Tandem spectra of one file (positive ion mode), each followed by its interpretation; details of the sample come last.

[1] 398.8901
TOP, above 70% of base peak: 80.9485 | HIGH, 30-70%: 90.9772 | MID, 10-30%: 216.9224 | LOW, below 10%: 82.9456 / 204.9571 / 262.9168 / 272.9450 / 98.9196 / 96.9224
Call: Reads as inorganic or metal-containing ion. Retention 1.1 min.

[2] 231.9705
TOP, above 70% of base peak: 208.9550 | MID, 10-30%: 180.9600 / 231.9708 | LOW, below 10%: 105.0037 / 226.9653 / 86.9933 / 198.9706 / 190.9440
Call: Reads as inorganic or metal-containing ion. Retention 1.1 min.

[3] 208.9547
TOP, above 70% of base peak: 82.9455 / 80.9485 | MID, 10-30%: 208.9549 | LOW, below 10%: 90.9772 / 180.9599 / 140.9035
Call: Reads as inorganic or metal-containing ion. Retention 1.2 min.

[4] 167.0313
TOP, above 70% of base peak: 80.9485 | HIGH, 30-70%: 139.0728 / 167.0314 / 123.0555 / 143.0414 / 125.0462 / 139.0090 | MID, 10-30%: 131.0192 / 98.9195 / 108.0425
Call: The ion is C6H8NaO4+. This ion alone may not settle the call. Retention 1.2 min.

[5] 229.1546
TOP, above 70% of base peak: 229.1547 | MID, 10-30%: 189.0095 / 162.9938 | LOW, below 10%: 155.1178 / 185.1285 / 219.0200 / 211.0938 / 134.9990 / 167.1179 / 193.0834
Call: The ion is C11H21N2O3+. A better scan would help confirm this. Retention 1.2 min.

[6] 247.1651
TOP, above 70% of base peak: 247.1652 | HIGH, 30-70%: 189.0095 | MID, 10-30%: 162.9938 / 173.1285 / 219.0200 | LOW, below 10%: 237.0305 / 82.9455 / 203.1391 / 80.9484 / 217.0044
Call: Best ion formula, uncertain: C11H23N2O4+. A better scan would help confirm this. Retention 1.2 min.

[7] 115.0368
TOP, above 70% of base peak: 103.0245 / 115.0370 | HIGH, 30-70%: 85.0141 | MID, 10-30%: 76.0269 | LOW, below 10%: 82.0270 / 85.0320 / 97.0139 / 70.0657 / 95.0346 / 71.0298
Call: Reads as magnesium adduct ion (MgC5H8Na+). Retention 1.2 min.

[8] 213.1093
TOP, above 70% of base peak: 213.1091 [C7H13N6O2+ precursor] | MID, 10-30%: 127.0729 / 195.0991 [C7H11N6O+ loss of H2O] | LOW, below 10%: 125.0712 / 185.0634 / 139.0727 / 174.9798 / 115.0369 / 71.0498 / 167.0526
Call: Best ion formula, uncertain: C7H13N6O2+. Retention 1.2 min.
Ranked candidates: 4-[(4,6-diamino-1,3,5-triazin-2-yl)amino]butanoic acid, Nc1nc(N)nc(NCCCC(=O)O)n1 as [M+H]+: 0.09 | Nc1nc(N)nc(NC(CO)(CO)CO)n1 as [M+H-H2O]+: 0.06 | something else: 0.85

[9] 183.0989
TOP, above 70% of base peak: 183.0989 [C6H11N6O+ precursor] | MID, 10-30%: 165.0884 [C6H9N6+ loss of H2O] / 127.0728 / 139.0727 | LOW, below 10%: 143.0190 / 155.0676 / 155.0190 / 173.0296 / 73.0291 / 161.0294
Call: [M+H]+ of C6H10N6O, probably 3-[(4,6-diamino-1,3,5-triazin-2-yl)amino]propanal, Nc1nc(N)nc(NCCC=O)n1. A better scan would help confirm this. Retention 1.2 min.
Ranked candidates for C6H10N6O [M+H]+: 3-[(4,6-diamino-1,3,5-triazin-2-yl)amino]propanal, Nc1nc(N)nc(NCCC=O)n1: 0.72 | something else: 0.28

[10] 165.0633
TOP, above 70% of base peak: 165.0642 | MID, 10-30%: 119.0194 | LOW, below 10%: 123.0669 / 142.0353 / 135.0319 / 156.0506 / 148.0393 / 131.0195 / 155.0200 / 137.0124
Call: The ion is C6H10N2NaO2+. This ion alone may not settle the call. Retention 1.2 min.

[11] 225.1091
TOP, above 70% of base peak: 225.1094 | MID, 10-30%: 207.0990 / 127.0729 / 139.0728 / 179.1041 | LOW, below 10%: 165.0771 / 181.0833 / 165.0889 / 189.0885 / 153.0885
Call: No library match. Formula: undetermined. Neutral losses: H2O to 207.0990, CH2O2 to 179.1041. Retention 1.2 min.

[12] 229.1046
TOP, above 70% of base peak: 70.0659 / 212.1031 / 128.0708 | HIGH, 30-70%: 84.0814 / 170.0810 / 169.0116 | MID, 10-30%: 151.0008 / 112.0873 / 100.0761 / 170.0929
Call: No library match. Formula: undetermined. Fragments with one fitting formula: 170.0929 C7H12N3O2+, 112.0873 C5H10N3+, 100.0761 C5H10NO+, 84.0814 C5H10N+. Commonly read as 84.0814 (lysine or pipecolate immonium), though other structures fit. Retention 1.3 min.

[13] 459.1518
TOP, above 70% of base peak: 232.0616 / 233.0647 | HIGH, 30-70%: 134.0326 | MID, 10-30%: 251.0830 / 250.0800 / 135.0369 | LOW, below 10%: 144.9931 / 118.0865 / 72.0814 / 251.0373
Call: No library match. Formula: undetermined. Fragments with one fitting formula: 118.0865 C5H12NO2+, 72.0814 C4H10N+. Retention 1.3 min.

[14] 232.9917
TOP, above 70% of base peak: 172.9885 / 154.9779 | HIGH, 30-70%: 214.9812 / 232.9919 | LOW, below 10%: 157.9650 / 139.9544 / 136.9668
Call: Reads as inorganic or metal-containing ion. Retention 1.4 min.

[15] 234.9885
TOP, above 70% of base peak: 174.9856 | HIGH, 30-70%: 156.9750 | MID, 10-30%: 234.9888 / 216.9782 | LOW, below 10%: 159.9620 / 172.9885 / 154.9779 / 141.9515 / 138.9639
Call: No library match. Ranked ion formulas (unconfirmed): C5H8NaO7S+ (score 0.14, explains 87%). Neutral losses: H2O to 216.9782. Retention 1.4 min.

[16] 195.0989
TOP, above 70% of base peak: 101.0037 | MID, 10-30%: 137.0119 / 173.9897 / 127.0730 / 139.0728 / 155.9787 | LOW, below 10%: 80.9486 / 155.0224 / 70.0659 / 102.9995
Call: Best ion formula, uncertain: C7H11N6O+. This ion alone may not settle the call. Much of the strong signal is not assigned to this ion. Retention 1.4 min.

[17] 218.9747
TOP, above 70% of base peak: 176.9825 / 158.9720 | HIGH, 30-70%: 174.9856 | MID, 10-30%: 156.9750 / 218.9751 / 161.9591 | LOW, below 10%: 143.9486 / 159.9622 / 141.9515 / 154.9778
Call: Reads as inorganic or metal-containing ion. Retention 1.4 min.

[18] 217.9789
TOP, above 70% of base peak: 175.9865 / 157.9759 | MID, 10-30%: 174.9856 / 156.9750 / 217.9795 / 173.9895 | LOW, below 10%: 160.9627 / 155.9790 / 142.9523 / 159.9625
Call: Reads as inorganic or metal-containing ion. Retention 1.4 min.

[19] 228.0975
TOP, above 70% of base peak: 112.0510 [C4H6N3O+ (*n1ccc(=N)nc1O)] | MID, 10-30%: 186.1854 | LOW, below 10%: 196.1025 / 95.0863 / 95.0247
Call: [M+H]+ of C9H13N3O4, probably Deoxycytidine, N=c1ccn(C2CC(O)C(CO)O2)c(O)n1. Retention 1.4 min.
Ranked candidates for C9H13N3O4 [M+H]+: Deoxycytidine, N=c1ccn(C2CC(O)C(CO)O2)c(O)n1: 0.78 | something else: 0.22

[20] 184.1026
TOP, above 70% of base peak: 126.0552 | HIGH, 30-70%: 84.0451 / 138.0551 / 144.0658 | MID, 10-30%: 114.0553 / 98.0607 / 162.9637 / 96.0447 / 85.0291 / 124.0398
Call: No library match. Formula: undetermined. Retention 1.5 min.

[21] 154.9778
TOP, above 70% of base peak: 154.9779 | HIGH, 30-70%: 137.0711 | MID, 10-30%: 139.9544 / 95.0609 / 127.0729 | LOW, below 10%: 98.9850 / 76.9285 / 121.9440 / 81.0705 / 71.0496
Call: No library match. Formula: undetermined. Retention 1.5 min.

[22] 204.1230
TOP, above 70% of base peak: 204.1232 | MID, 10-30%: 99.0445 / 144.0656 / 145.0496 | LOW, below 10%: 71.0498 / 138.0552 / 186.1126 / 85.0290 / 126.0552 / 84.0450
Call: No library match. Formula: undetermined. Neutral losses: H2O to 186.1126, C3H9N to 145.0496. Fragments with one fitting formula: 145.0496 C6H9O4+, 144.0656 C6H10NO3+, 99.0445 C5H7O2+, 85.0290 C4H5O2+, 84.0450 C4H6NO+. Commonly read as 84.0450 (glutamate or glutamine fragment), though other structures fit. Retention 1.5 min.

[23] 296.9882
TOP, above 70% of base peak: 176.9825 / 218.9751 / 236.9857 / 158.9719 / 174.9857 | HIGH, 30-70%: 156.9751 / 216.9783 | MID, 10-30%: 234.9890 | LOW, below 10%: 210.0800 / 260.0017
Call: Reads as inorganic or metal-containing ion. Retention 1.5 min.

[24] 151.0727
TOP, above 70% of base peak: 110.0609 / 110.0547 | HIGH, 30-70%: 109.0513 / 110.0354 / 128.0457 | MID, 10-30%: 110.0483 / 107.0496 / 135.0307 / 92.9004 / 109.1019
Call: Best ion formula, uncertain: C5H7N6+. A better scan would help confirm this. Much of the strong signal is not assigned to this ion. Retention 1.6 min.

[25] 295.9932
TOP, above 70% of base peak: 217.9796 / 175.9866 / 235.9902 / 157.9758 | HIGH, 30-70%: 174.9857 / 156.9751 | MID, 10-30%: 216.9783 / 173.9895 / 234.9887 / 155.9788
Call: Reads as inorganic or metal-containing ion. Retention 1.6 min.

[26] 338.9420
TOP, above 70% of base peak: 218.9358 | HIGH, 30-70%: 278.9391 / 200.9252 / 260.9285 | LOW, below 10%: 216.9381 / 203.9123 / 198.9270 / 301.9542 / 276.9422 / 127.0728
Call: Reads as inorganic or metal-containing ion. Retention 1.6 min.

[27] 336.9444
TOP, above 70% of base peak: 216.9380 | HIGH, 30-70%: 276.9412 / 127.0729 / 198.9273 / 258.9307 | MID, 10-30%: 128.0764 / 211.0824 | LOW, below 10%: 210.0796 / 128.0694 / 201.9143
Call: Reads as inorganic or metal-containing ion. Retention 1.6 min.

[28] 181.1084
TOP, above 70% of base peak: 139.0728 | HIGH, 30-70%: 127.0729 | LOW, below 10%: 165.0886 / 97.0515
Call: The ion is C8H13N4O+. This ion alone may not settle the call. Retention 1.6 min.

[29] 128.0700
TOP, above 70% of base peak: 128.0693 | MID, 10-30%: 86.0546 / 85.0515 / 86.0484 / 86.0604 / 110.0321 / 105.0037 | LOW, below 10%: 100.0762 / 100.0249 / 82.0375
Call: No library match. Formula: undetermined. Neutral losses: CO to 100.0762, C2H2O to 86.0604. Fragments with one fitting formula: 100.0762 C5H10NO+, 86.0604 C4H8NO+. Retention 1.6 min.

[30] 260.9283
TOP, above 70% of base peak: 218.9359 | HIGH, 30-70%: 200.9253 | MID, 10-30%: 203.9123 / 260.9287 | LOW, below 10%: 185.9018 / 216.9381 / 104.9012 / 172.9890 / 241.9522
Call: Reads as inorganic or metal-containing ion. Retention 1.6 min.

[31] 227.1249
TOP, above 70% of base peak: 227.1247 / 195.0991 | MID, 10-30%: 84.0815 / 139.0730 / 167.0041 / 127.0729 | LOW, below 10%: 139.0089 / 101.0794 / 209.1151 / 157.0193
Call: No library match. Formula: undetermined. Neutral losses: CH4O to 195.0991. Retention 1.7 min.

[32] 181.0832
TOP, above 70% of base peak: 181.0837 [C6H9N6O+ precursor] / 163.0728 [C6H7N6+ loss of H2O] | HIGH, 30-70%: 139.0979 | MID, 10-30%: 84.9603 / 121.0511 [C5H5N4+ loss of CH4N2O] / 96.0562 [C4H6N3+ loss of C2H3N3O] | LOW, below 10%: 153.0887 / 97.0766 / 120.9811 / 102.9707
Call: Best ion formula, uncertain: C6H9N6O+. Retention 1.7 min.
Ranked candidates for C6H8N6O [M+H]+: (2,6-diamino-7H-purin-8-yl)methanol, Nc1nc(N)c2[nH]c(CO)nc2n1: 0.34 | something else: 0.66

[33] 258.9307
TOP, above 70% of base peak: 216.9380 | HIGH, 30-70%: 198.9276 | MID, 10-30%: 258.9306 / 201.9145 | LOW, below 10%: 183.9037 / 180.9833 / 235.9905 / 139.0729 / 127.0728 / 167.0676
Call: Reads as inorganic or metal-containing ion. Retention 1.7 min.

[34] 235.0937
TOP, above 70% of base peak: 235.0947 [C9H11N6O2+ precursor] | MID, 10-30%: 174.9858 | LOW, below 10%: 110.0717 [C5H8N3+] / 156.9751 / 127.0729 / 216.9783 / 179.1040 [C7H11N6+ loss of C2O2] / 175.0614 [C8H7N4O+ loss of CH4N2O] / 217.0831 [C9H9N6O+ loss of H2O] / 70.0659 [C4H8N+]
Call: Best ion formula, uncertain: C9H11N6O2+. This ion alone may not settle the call. Retention 1.8 min.

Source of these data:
Organism listed for the study: Streptomyces
Instrument: Q Exactive
Extract: methanol
Data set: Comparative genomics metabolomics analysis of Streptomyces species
